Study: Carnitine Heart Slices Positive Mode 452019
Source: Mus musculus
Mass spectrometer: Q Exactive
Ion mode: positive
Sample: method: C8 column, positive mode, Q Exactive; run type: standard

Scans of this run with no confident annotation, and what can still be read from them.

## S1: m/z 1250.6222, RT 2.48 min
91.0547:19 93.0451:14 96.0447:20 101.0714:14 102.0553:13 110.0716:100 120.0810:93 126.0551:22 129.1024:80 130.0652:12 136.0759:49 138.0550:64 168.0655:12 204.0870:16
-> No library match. No confident formula. Small ions: 138.0550 C7H8NO2+, 136.0759 C8H10NO+, 129.1024 C6H13N2O+, 126.0551 C6H8NO2+, 120.0810 C8H10N+, 110.0716 C5H8N3+, 96.0447 C5H6NO+, 91.0547 C7H7+. Often a marker: 136.0759 (tyrosine immonium), 120.0810 (phenylalanine immonium), 110.0716 (histidine immonium); isomers are possible.

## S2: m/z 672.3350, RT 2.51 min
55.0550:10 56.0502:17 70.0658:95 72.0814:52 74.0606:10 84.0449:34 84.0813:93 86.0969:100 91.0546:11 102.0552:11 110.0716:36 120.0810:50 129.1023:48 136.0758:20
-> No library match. No confident formula. Small ions: 136.0758 C8H10NO+, 129.1023 C6H13N2O+, 120.0810 C8H10N+, 110.0716 C5H8N3+, 86.0969 C5H12N+, 84.0813 C5H10N+, 84.0449 C4H6NO+, 72.0814 C4H10N+. Often a marker: 136.0758 (tyrosine immonium), 120.0810 (phenylalanine immonium), 110.0716 (histidine immonium); isomers are possible.

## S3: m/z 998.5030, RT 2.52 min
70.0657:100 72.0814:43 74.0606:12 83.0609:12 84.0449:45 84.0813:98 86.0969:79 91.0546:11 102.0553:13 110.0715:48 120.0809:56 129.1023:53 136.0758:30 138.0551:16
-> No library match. No confident formula. Small ions: 129.1023 C6H13N2O+, 120.0809 C8H10N+, 110.0715 C5H8N3+, 86.0969 C5H12N+, 84.0813 C5H10N+, 84.0449 C4H6NO+, 72.0814 C4H10N+, 70.0657 C4H8N+. Often a marker: 120.0809 (phenylalanine immonium), 110.0715 (histidine immonium), 86.0969 (leucine or isoleucine immonium); isomers are possible.

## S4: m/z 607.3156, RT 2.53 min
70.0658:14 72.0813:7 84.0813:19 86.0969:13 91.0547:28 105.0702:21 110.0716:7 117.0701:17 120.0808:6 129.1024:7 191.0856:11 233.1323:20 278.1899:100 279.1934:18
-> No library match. No confident formula. Small ions: 129.1024 C6H13N2O+, 117.0701 C9H9+, 110.0716 C5H8N3+, 105.0702 C8H9+, 91.0547 C7H7+, 86.0969 C5H12N+, 84.0813 C5H10N+, 72.0813 C4H10N+. Often a marker: 91.0547 (benzyl or tropylium), 84.0813 (lysine or pipecolate immonium); isomers are possible.

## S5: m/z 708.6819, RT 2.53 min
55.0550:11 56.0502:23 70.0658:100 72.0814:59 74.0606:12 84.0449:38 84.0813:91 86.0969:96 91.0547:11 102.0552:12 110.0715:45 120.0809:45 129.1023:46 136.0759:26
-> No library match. No confident formula. Small ions: 136.0759 C8H10NO+, 129.1023 C6H13N2O+, 120.0809 C8H10N+, 110.0715 C5H8N3+, 86.0969 C5H12N+, 84.0813 C5H10N+, 84.0449 C4H6NO+, 72.0814 C4H10N+. Often a marker: 136.0759 (tyrosine immonium), 120.0809 (phenylalanine immonium), 110.0715 (histidine immonium); isomers are possible.

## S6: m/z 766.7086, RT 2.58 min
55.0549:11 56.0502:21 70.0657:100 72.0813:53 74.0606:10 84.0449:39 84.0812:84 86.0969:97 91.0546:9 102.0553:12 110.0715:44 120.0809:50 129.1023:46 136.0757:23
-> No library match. No confident formula. Small ions: 129.1023 C6H13N2O+, 120.0809 C8H10N+, 110.0715 C5H8N3+, 86.0969 C5H12N+, 84.0812 C5H10N+, 84.0449 C4H6NO+, 72.0813 C4H10N+, 70.0657 C4H8N+. Often a marker: 120.0809 (phenylalanine immonium), 110.0715 (histidine immonium), 86.0969 (leucine or isoleucine immonium); isomers are possible.

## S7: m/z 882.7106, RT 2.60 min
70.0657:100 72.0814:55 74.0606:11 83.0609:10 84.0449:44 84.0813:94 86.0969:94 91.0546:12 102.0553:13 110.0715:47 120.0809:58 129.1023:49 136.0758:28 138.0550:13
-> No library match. No confident formula. Small ions: 129.1023 C6H13N2O+, 120.0809 C8H10N+, 110.0715 C5H8N3+, 86.0969 C5H12N+, 84.0813 C5H10N+, 84.0449 C4H6NO+, 72.0814 C4H10N+, 70.0657 C4H8N+. Often a marker: 120.0809 (phenylalanine immonium), 110.0715 (histidine immonium), 86.0969 (leucine or isoleucine immonium); isomers are possible.

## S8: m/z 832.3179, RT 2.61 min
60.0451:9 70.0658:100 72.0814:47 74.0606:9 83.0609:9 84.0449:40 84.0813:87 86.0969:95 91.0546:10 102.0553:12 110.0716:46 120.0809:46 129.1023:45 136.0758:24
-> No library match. No confident formula. Small ions: 136.0758 C8H10NO+, 129.1023 C6H13N2O+, 120.0809 C8H10N+, 110.0716 C5H8N3+, 86.0969 C5H12N+, 84.0813 C5H10N+, 84.0449 C4H6NO+, 72.0814 C4H10N+. Often a marker: 136.0758 (tyrosine immonium), 120.0809 (phenylalanine immonium), 110.0716 (histidine immonium); isomers are possible.

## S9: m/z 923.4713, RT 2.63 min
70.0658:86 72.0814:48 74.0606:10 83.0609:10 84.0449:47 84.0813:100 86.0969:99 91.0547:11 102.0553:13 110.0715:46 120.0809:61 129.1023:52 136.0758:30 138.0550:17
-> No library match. No confident formula. Small ions: 136.0758 C8H10NO+, 129.1023 C6H13N2O+, 120.0809 C8H10N+, 110.0715 C5H8N3+, 86.0969 C5H12N+, 84.0813 C5H10N+, 84.0449 C4H6NO+, 72.0814 C4H10N+. Often a marker: 136.0758 (tyrosine immonium), 120.0809 (phenylalanine immonium), 110.0715 (histidine immonium); isomers are possible.

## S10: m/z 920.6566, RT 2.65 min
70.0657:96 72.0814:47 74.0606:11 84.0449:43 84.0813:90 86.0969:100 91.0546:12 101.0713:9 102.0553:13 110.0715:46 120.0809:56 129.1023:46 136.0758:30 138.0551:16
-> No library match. No confident formula. Small ions: 129.1023 C6H13N2O+, 120.0809 C8H10N+, 110.0715 C5H8N3+, 86.0969 C5H12N+, 84.0813 C5H10N+, 84.0449 C4H6NO+, 72.0814 C4H10N+, 70.0657 C4H8N+. Often a marker: 120.0809 (phenylalanine immonium), 110.0715 (histidine immonium), 86.0969 (leucine or isoleucine immonium); isomers are possible.

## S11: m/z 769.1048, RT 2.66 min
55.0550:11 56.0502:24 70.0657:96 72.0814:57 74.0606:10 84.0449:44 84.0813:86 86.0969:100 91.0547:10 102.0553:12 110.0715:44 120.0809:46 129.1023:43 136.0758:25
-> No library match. No confident formula. Small ions: 129.1023 C6H13N2O+, 120.0809 C8H10N+, 110.0715 C5H8N3+, 86.0969 C5H12N+, 84.0813 C5H10N+, 84.0449 C4H6NO+, 72.0814 C4H10N+, 70.0657 C4H8N+. Often a marker: 120.0809 (phenylalanine immonium), 110.0715 (histidine immonium), 86.0969 (leucine or isoleucine immonium); isomers are possible.

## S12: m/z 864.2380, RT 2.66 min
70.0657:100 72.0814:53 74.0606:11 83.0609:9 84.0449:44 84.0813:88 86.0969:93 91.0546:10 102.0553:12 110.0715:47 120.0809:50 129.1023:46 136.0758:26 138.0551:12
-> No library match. No confident formula. Small ions: 129.1023 C6H13N2O+, 120.0809 C8H10N+, 110.0715 C5H8N3+, 86.0969 C5H12N+, 84.0813 C5H10N+, 84.0449 C4H6NO+, 72.0814 C4H10N+, 70.0657 C4H8N+. Often a marker: 120.0809 (phenylalanine immonium), 110.0715 (histidine immonium), 86.0969 (leucine or isoleucine immonium); isomers are possible.

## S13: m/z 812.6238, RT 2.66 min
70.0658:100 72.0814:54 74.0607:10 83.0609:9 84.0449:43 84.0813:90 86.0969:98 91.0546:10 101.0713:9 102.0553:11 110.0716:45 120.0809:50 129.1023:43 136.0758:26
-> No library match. No confident formula. Small ions: 136.0758 C8H10NO+, 129.1023 C6H13N2O+, 120.0809 C8H10N+, 110.0716 C5H8N3+, 86.0969 C5H12N+, 84.0813 C5H10N+, 84.0449 C4H6NO+, 72.0814 C4H10N+. Often a marker: 136.0758 (tyrosine immonium), 120.0809 (phenylalanine immonium), 110.0716 (histidine immonium); isomers are possible.

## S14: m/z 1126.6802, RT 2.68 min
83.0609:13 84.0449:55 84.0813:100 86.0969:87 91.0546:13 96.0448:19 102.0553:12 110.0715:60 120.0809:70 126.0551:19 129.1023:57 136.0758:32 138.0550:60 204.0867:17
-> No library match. No confident formula. Small ions: 138.0550 C7H8NO2+, 136.0758 C8H10NO+, 129.1023 C6H13N2O+, 120.0809 C8H10N+, 110.0715 C5H8N3+, 86.0969 C5H12N+, 84.0813 C5H10N+, 84.0449 C4H6NO+. Often a marker: 136.0758 (tyrosine immonium), 120.0809 (phenylalanine immonium), 110.0715 (histidine immonium); isomers are possible.

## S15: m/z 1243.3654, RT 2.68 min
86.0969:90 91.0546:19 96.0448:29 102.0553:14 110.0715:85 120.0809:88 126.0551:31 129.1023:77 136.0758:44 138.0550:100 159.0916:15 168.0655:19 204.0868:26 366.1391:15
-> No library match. No confident formula. Small ions: 138.0550 C7H8NO2+, 136.0758 C8H10NO+, 129.1023 C6H13N2O+, 126.0551 C6H8NO2+, 120.0809 C8H10N+, 110.0715 C5H8N3+, 96.0448 C5H6NO+, 86.0969 C5H12N+. Often a marker: 136.0758 (tyrosine immonium), 120.0809 (phenylalanine immonium), 110.0715 (histidine immonium); isomers are possible.

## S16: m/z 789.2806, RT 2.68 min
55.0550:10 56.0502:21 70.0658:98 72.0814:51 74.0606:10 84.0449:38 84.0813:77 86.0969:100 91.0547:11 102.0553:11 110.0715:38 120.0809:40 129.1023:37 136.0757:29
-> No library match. No confident formula. Small ions: 136.0757 C8H10NO+, 129.1023 C6H13N2O+, 120.0809 C8H10N+, 110.0715 C5H8N3+, 86.0969 C5H12N+, 84.0813 C5H10N+, 84.0449 C4H6NO+, 72.0814 C4H10N+. Often a marker: 136.0757 (tyrosine immonium), 120.0809 (phenylalanine immonium), 110.0715 (histidine immonium); isomers are possible.

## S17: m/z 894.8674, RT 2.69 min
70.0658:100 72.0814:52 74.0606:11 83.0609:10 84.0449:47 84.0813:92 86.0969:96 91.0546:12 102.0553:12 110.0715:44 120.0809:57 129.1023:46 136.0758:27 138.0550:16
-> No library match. No confident formula. Small ions: 136.0758 C8H10NO+, 129.1023 C6H13N2O+, 120.0809 C8H10N+, 110.0715 C5H8N3+, 86.0969 C5H12N+, 84.0813 C5H10N+, 84.0449 C4H6NO+, 72.0814 C4H10N+. Often a marker: 136.0758 (tyrosine immonium), 120.0809 (phenylalanine immonium), 110.0715 (histidine immonium); isomers are possible.

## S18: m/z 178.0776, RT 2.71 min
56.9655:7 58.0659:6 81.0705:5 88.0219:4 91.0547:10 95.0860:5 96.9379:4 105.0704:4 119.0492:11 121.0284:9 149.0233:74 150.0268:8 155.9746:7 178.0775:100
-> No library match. No confident formula.

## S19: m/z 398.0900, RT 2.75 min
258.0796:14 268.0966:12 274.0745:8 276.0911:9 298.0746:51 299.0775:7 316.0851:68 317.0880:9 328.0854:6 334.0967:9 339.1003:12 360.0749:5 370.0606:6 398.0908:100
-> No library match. Candidate ion formulas, none certain: C17H20NO8S+ (80% of fragment height).

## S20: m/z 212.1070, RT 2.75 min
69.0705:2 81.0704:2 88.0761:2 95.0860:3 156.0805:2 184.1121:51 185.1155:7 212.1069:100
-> Likely formula C14H13NO ([M+H]+, ion C14H14NO+).

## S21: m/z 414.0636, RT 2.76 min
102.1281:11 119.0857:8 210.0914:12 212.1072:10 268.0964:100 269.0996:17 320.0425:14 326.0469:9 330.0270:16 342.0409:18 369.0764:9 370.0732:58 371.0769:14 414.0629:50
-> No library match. No confident formula. Precursor loses CO2 to 370.0732. Small ions: 119.0857 C9H11+, 102.1281 C6H16N+.

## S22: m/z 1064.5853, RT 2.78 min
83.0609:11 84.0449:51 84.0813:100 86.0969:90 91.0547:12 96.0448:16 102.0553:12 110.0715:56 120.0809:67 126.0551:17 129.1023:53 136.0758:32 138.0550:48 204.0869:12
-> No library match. No confident formula. Small ions: 138.0550 C7H8NO2+, 136.0758 C8H10NO+, 129.1023 C6H13N2O+, 120.0809 C8H10N+, 110.0715 C5H8N3+, 86.0969 C5H12N+, 84.0813 C5H10N+, 84.0449 C4H6NO+. Often a marker: 136.0758 (tyrosine immonium), 120.0809 (phenylalanine immonium), 110.0715 (histidine immonium); isomers are possible.

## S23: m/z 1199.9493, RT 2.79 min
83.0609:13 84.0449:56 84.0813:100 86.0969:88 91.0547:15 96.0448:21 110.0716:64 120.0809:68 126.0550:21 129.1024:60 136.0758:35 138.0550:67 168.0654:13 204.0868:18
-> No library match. No confident formula. Small ions: 138.0550 C7H8NO2+, 136.0758 C8H10NO+, 129.1024 C6H13N2O+, 120.0809 C8H10N+, 110.0716 C5H8N3+, 86.0969 C5H12N+, 84.0813 C5H10N+, 84.0449 C4H6NO+. Often a marker: 136.0758 (tyrosine immonium), 120.0809 (phenylalanine immonium), 110.0716 (histidine immonium); isomers are possible.

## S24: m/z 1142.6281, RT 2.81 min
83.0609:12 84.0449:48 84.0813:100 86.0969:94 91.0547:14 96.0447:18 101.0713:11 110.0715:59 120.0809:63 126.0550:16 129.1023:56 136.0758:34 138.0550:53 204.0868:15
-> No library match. No confident formula. Small ions: 138.0550 C7H8NO2+, 136.0758 C8H10NO+, 129.1023 C6H13N2O+, 120.0809 C8H10N+, 110.0715 C5H8N3+, 86.0969 C5H12N+, 84.0813 C5H10N+, 84.0449 C4H6NO+. Often a marker: 136.0758 (tyrosine immonium), 120.0809 (phenylalanine immonium), 110.0715 (histidine immonium); isomers are possible.

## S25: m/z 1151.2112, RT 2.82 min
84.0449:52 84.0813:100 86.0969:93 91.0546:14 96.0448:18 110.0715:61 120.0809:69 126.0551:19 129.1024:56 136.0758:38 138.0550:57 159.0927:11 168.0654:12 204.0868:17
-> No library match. No confident formula. Small ions: 138.0550 C7H8NO2+, 136.0758 C8H10NO+, 129.1024 C6H13N2O+, 120.0809 C8H10N+, 110.0715 C5H8N3+, 86.0969 C5H12N+, 84.0813 C5H10N+, 84.0449 C4H6NO+. Often a marker: 136.0758 (tyrosine immonium), 120.0809 (phenylalanine immonium), 110.0715 (histidine immonium); isomers are possible.

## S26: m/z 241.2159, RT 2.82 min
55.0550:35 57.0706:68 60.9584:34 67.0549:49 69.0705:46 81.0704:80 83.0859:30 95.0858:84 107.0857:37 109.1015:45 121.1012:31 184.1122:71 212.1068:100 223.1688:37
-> Likely formula C15H28O2 ([M+H]+, ion C15H29O2+).

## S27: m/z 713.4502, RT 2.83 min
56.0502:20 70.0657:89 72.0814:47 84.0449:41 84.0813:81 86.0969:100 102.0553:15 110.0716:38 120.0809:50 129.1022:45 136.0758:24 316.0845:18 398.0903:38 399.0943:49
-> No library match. No confident formula. Small ions: 129.1022 C6H13N2O+, 120.0809 C8H10N+, 110.0716 C5H8N3+, 86.0969 C5H12N+, 84.0813 C5H10N+, 84.0449 C4H6NO+, 72.0814 C4H10N+, 70.0657 C4H8N+. Often a marker: 120.0809 (phenylalanine immonium), 110.0716 (histidine immonium), 86.0969 (leucine or isoleucine immonium); isomers are possible.

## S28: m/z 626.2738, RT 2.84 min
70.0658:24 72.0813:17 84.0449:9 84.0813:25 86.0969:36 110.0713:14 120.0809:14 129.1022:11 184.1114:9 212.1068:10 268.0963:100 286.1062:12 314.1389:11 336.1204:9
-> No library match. No confident formula. Small ions: 129.1022 C6H13N2O+, 120.0809 C8H10N+, 110.0713 C5H8N3+, 86.0969 C5H12N+, 84.0813 C5H10N+, 84.0449 C4H6NO+, 72.0813 C4H10N+. Often a marker: 86.0969 (leucine or isoleucine immonium), 84.0813 (lysine or pipecolate immonium); isomers are possible.

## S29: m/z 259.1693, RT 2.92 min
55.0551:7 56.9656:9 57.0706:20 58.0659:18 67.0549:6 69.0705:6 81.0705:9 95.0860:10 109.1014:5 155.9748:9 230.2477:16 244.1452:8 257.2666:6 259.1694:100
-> Likely formula C17H22O2 ([M+H]+, ion C17H23O2+). This scan alone may not settle the call.
